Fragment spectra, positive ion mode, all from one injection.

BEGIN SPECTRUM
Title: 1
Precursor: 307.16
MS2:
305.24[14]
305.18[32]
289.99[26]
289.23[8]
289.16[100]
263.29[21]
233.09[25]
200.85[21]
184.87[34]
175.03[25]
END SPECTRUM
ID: Tentative composition C12H29NaO5P+. Another ion of the same compound would help confirm this. RT 5.9 min.

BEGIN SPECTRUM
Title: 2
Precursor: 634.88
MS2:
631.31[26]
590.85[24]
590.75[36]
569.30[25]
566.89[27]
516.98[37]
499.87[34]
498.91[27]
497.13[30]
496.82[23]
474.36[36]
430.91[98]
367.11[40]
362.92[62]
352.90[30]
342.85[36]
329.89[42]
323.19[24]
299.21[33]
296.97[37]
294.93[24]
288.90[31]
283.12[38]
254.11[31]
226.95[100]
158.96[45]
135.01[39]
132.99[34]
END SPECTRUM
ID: Reads as inorganic or metal-containing ion. (p = 0.65). RT 6.9 min.

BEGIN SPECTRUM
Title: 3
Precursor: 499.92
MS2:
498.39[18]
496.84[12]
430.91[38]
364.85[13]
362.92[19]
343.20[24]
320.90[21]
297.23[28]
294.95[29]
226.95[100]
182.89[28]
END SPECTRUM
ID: Reads as inorganic or metal-containing ion. (p = 0.65). RT 7.2 min.

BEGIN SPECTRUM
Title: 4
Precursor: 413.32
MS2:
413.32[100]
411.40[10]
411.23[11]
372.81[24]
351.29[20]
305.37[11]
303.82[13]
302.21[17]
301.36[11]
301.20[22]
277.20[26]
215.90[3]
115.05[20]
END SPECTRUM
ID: Tentative composition C22H46NaO5+. Another ion of the same compound would help confirm this. RT 7.6 min.

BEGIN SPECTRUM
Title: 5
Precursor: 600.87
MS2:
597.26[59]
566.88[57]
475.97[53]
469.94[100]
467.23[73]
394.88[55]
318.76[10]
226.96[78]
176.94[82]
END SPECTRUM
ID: Reads as inorganic or metal-containing ion. (p = 0.65). RT 7.7 min.

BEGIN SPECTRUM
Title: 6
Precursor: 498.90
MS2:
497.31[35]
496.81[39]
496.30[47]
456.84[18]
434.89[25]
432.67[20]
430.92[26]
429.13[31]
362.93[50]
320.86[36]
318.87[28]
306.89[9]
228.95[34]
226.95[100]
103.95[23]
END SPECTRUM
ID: Reads as inorganic or metal-containing ion. (p = 0.65). RT 7.7 min.

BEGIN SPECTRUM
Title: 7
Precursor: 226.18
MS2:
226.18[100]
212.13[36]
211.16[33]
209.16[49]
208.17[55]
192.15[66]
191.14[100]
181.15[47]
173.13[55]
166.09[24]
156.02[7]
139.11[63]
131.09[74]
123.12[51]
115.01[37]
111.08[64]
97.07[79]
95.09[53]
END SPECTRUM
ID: Tentative composition C13H24NO2+. RT 7.8 min.

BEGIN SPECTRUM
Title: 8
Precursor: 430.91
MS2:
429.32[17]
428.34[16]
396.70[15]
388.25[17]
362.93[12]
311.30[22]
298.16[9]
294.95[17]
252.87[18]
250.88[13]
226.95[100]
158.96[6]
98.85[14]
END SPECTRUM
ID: Reads as inorganic or metal-containing ion. (p = 0.65). RT 8.0 min.

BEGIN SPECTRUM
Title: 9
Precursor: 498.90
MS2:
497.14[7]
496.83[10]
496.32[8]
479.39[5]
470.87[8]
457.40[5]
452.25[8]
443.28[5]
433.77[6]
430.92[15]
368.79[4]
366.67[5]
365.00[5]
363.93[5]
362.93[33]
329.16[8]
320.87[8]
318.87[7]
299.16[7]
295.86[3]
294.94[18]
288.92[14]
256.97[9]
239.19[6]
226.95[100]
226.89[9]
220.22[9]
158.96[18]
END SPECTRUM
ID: Reads as inorganic or metal-containing ion. (p = 0.65). RT 8.4 min.

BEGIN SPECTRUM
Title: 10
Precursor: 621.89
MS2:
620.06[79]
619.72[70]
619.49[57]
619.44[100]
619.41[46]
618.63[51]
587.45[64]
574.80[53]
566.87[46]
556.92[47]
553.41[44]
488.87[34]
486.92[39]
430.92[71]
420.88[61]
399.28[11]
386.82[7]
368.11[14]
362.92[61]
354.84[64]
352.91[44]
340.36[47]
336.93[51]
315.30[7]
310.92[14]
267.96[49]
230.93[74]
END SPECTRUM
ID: Reads as inorganic or metal-containing ion. (p = 0.65). RT 9.1 min.

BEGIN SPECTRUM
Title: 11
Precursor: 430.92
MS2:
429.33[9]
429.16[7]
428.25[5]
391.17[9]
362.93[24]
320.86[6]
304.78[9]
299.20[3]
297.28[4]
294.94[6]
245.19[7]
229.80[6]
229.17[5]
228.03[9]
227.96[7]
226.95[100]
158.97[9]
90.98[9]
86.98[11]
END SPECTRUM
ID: Reads as inorganic or metal-containing ion. (p = 0.80). RT 9.5 min.

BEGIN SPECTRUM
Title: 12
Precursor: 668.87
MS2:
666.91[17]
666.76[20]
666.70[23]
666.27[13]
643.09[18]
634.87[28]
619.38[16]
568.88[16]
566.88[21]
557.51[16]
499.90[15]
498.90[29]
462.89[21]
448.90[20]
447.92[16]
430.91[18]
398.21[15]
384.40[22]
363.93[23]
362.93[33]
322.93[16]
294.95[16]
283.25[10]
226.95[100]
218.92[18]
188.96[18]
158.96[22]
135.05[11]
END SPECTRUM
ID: Reads as inorganic or metal-containing ion. (p = 0.65). RT 9.7 min.

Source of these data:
Source: Homo sapiens
Mass spectrometer: maXis
Preparation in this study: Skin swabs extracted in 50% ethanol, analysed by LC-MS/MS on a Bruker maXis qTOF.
Material: facial skin swab
Time: day 5
Dataset: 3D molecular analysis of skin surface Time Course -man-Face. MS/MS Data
